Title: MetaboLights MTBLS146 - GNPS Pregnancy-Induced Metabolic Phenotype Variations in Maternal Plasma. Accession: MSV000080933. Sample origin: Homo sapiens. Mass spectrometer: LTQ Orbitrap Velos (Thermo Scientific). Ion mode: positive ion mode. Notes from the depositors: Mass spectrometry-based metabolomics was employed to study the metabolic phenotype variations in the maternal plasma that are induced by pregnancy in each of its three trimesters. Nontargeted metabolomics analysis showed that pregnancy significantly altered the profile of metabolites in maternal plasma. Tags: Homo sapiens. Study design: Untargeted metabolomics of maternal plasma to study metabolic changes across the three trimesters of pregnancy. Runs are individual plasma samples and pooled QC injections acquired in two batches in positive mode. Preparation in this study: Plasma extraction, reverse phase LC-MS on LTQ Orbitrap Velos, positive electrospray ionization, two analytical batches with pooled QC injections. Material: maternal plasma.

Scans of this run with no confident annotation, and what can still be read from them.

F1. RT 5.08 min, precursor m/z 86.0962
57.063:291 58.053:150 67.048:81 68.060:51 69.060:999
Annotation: Best ion formula, uncertain: C5H12N+. Much of the strong signal is not assigned to this ion.

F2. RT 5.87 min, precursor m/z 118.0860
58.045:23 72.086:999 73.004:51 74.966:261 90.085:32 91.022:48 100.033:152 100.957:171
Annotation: Best ion formula, uncertain: C5H12NO2+. Much of the strong signal is not assigned to this ion.

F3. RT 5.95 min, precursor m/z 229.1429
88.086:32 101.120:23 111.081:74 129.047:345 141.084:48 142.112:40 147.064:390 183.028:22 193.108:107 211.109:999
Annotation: Best ion formula, uncertain: C12H21O4+. This scan alone may not settle the call. Much of the strong signal is not assigned to this ion.

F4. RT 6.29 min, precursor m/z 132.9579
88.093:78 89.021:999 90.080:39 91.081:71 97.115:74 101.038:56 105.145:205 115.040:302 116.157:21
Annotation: Likely inorganic or metal-containing ion. This scan alone may not settle the call. Confidence 0.78.

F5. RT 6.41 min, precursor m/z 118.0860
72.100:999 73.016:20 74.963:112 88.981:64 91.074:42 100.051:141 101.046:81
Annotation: Ion formula C5H12NO2+; adduct and structure open. Much of the strong signal is not assigned to this ion.

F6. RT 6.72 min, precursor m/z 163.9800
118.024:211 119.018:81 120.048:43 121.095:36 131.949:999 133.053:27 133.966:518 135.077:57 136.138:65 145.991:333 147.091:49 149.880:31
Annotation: Likely inorganic or metal-containing ion. This scan alone may not settle the call. Confidence 0.78.

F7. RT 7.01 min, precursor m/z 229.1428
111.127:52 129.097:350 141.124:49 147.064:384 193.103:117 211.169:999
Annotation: Best ion formula, uncertain: C12H21O4+. This scan alone may not settle the call. Much of the strong signal is not assigned to this ion.

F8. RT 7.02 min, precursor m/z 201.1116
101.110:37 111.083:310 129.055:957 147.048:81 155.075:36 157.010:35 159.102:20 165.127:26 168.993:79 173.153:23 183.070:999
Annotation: Best ion formula, uncertain: C10H17O4+. This scan alone may not settle the call. Much of the strong signal is not assigned to this ion.

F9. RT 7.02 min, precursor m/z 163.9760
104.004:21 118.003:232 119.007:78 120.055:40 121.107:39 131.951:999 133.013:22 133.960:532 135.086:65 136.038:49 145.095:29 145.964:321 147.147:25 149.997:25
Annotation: Likely inorganic or metal-containing ion. This scan alone may not settle the call. Confidence 0.66.

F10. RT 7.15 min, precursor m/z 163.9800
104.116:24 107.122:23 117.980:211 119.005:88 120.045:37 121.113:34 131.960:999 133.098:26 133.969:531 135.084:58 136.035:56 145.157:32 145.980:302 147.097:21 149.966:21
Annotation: Likely inorganic or metal-containing ion. This scan alone may not settle the call. Confidence 0.78.

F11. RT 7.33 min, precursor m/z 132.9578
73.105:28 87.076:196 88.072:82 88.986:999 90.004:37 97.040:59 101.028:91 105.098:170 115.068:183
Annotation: Likely inorganic or metal-containing ion. This scan alone may not settle the call. Confidence 0.65.

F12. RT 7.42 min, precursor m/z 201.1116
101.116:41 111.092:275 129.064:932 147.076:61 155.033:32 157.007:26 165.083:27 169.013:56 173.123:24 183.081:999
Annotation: Best ion formula, uncertain: C10H17O4+. This scan alone may not settle the call. Much of the strong signal is not assigned to this ion.

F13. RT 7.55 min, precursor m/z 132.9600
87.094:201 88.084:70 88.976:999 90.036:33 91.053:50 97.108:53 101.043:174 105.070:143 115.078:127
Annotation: Likely inorganic or metal-containing ion. This scan alone may not settle the call. Confidence 0.78.

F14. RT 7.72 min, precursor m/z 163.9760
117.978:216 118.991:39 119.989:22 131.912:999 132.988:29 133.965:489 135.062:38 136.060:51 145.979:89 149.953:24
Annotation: Likely inorganic or metal-containing ion. This scan alone may not settle the call. Confidence 0.67.

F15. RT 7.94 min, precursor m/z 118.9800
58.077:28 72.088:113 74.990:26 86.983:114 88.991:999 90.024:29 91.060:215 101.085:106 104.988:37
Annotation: Likely inorganic or metal-containing ion. This scan alone may not settle the call. Confidence 0.78.
